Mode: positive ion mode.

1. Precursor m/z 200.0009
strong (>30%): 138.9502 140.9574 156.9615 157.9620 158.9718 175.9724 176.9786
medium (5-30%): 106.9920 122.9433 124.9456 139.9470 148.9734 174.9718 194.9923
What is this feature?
Likely inorganic or metal-containing ion. This scan alone may not settle the call. Retention time: 1.8 min.

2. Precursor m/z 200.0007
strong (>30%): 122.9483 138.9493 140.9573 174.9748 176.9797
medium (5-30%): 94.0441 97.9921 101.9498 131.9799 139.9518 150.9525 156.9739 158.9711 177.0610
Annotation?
Likely inorganic or metal-containing ion. This scan alone may not settle the call. Retention time: 3.2 min.

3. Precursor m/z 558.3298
strong (>30%): 184.0745
medium (5-30%): 111.0831 131.0730 139.1113 [C9H15O+] 153.0530 157.1050 181.0853 [C10H13O3+] 307.1102 310.1063 378.3730 [C25H48NO+] 401.2347 406.8311 427.0876 454.8971
Best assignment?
[M]+ of C27H49N3O7P; a weak lead is CCCCCCCCCCCCCCCC(=O)Nc1cc([N+](=O)[O-])ccc1OP(=O)(O)OCC[N+](C)(C)C or something close to it. This scan alone may not settle the call. Retention time: 5.1 min.
Candidates for C27H49N3O7P [M]+, with the chance of each: CCCCCCCCCCCCCCCC(=O)Nc1cc([N+](=O)[O-])ccc1OP(=O)(O)OCC[N+](C)(C)C, p=63%; none of these, p=37%

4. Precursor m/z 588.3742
strong (>30%): 184.0738
medium (5-30%): 107.9693 125.0000 [C2H6O4P+] 214.1415 [C11H20NO3+] 235.1348 331.2623 [C22H35O2+] 353.1573 387.2901 [C25H39O3+] 387.9326 401.4621 412.9798 495.3263 511.8500 567.0739
Which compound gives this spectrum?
Tentatively the lipid PC 22:3 (C30H54NO8P, [M+H]+). This scan alone may not settle the call. Retention time: 5.2 min.

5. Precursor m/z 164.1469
strong (>30%): 134.0972 [C9H12N+ (C2H6 lost)] 135.1026
medium (5-30%): 104.0084 105.9394 106.0655 [C7H8N+ (C4H10 lost)] 115.0354 121.0920 134.0696 148.1130 [C10H14N+ (CH4 lost)] 149.1198 150.1193
What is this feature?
Likely formula C11H17N ([M+H]+, ion C11H18N+). Retention time: 7.8 min.

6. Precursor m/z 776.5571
strong (>30%): 184.0732 [C5H15NO4P+]
medium (5-30%): 185.0788 200.9507 371.1677 373.2112 381.2438 382.2332 423.2041 501.4732 543.1732 552.1432 561.3564 575.2236 587.2714
Best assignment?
Tentative composition C45H79NO7P+. Retention time: 7.8 min.

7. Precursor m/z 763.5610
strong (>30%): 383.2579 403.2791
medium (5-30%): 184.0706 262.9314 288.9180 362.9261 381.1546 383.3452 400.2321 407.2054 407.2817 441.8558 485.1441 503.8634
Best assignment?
Tentatively the lipid PC 32:2;O (C40H76NO9P, [M+NH4]+). Retention time: 8.2 min.

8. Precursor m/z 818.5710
strong (>30%): 184.0760 [C12H10NO+] 818.5596 [C47H81NO8P+ (precursor)]
medium (5-30%): 158.9667 250.1713 311.9239 366.9052 401.2461 439.2768 446.8632 498.8484 605.3802 643.1313 653.5346 816.5775
Which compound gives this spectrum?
Tentative composition C47H81NO8P+. Retention time: 8.3 min.

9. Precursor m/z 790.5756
strong (>30%): 184.0730 [C5H15NO4P+]
medium (5-30%): 117.0878 125.0010 [C2H6O4P+] 430.2605 518.4585 [C33H60NO3+]
weak (<5%): 104.1044 226.9528 243.9438 379.9232 380.9558 421.0020 454.2736 [C24H41NO5P+] 470.7769 761.4839
Which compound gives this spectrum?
Tentative composition C46H81NO7P+. Retention time: 8.6 min.

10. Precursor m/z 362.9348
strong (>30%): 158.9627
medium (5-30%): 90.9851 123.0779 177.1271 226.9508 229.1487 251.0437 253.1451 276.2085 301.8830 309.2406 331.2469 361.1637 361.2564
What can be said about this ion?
Likely inorganic or metal-containing ion. This scan alone may not settle the call. Retention time: 9.5 min.

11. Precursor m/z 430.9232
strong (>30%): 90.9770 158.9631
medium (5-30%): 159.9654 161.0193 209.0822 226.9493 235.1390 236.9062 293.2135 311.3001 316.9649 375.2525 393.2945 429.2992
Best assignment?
Likely inorganic or metal-containing ion. This scan alone may not settle the call. Retention time: 9.9 min.

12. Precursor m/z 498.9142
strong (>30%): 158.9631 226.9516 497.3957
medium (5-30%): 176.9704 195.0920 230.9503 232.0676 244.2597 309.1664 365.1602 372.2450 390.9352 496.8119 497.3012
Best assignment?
Likely inorganic or metal-containing ion. This scan alone may not settle the call. Retention time: 9.9 min.

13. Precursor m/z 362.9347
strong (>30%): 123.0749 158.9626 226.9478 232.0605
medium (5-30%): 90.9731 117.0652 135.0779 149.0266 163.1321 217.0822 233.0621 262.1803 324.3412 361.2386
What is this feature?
Likely inorganic or metal-containing ion. This scan alone may not settle the call. Retention time: 10.0 min.

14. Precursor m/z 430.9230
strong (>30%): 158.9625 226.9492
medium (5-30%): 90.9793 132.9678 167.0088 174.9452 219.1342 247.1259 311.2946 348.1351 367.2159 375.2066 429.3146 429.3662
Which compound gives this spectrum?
Likely inorganic or metal-containing ion. Retention time: 10.4 min.

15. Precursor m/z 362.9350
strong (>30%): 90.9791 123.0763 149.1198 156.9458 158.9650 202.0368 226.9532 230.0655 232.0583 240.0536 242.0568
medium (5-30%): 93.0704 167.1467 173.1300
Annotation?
Likely inorganic or metal-containing ion. This scan alone may not settle the call. Retention time: 10.6 min.

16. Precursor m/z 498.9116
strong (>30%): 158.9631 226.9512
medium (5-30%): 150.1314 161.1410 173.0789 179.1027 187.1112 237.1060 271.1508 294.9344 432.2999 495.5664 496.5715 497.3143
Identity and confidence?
Likely inorganic or metal-containing ion. This scan alone may not settle the call. Retention time: 10.9 min.

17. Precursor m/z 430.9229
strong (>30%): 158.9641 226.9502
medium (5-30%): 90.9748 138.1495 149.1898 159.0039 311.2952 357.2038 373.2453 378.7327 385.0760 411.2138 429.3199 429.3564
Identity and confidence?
Likely inorganic or metal-containing ion. Retention time: 10.9 min.

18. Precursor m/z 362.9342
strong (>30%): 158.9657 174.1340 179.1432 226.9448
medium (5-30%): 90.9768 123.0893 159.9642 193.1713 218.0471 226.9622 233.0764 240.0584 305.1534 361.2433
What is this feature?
Likely inorganic or metal-containing ion. This scan alone may not settle the call. Retention time: 11.1 min.

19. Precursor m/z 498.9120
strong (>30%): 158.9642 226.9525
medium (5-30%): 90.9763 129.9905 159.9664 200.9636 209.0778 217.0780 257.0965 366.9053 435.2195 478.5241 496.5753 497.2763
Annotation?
Likely inorganic or metal-containing ion. Retention time: 11.5 min.

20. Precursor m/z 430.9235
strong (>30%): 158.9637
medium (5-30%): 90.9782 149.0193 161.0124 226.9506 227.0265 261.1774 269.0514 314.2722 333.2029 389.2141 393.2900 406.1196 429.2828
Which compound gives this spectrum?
Likely inorganic or metal-containing ion. This scan alone may not settle the call. Retention time: 11.5 min.

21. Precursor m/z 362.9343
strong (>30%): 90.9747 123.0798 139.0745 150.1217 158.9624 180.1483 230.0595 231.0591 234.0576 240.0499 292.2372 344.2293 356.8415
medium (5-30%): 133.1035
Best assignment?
Likely inorganic or metal-containing ion. This scan alone may not settle the call. Retention time: 11.6 min.

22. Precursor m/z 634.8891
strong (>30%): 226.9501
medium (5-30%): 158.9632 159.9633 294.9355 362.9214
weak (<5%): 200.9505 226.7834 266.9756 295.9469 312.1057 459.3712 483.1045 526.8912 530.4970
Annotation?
Likely inorganic or metal-containing ion. Retention time: 11.9 min.

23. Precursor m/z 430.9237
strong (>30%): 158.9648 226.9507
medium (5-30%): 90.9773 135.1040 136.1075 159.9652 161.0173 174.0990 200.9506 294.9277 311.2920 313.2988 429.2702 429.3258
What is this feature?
Likely inorganic or metal-containing ion. Retention time: 12.0 min.

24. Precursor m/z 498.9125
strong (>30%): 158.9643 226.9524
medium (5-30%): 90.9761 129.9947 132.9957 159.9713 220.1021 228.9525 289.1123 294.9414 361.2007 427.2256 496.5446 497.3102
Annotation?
Likely inorganic or metal-containing ion. Retention time: 12.0 min.

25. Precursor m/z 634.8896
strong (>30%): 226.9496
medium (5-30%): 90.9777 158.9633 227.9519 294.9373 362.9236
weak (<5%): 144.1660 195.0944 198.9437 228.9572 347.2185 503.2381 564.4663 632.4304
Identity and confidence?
Likely inorganic or metal-containing ion. Retention time: 12.4 min.

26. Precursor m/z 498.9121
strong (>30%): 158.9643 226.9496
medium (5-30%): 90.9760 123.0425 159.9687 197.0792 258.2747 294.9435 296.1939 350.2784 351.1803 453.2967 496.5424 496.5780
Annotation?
Likely inorganic or metal-containing ion. This scan alone may not settle the call. Retention time: 12.6 min.

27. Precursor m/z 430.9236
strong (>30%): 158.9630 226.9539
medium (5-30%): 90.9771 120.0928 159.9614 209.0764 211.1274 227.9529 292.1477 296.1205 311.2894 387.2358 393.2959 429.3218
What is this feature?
Likely inorganic or metal-containing ion. This scan alone may not settle the call. Retention time: 12.6 min.

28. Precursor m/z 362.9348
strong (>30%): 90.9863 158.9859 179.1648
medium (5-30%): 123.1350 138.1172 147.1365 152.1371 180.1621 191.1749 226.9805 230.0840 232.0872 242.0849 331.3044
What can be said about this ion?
Likely inorganic or metal-containing ion. This scan alone may not settle the call. Retention time: 12.8 min.

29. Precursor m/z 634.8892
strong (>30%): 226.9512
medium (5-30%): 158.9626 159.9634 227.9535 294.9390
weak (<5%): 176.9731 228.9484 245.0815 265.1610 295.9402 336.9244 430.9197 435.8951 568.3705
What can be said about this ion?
Likely inorganic or metal-containing ion. Retention time: 13.0 min.

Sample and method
Organism: Acropora yongei
MS platform: maXis
Preparation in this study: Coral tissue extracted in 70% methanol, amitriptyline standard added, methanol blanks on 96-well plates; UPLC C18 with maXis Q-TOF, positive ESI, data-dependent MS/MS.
Material: coral tissue extract
Extract: 70% methanol
Method: C18 UPLC, positive ESI, maXis Q-TOF
Study: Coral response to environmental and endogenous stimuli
Tags: coral, bleaching, growth, ontogeny
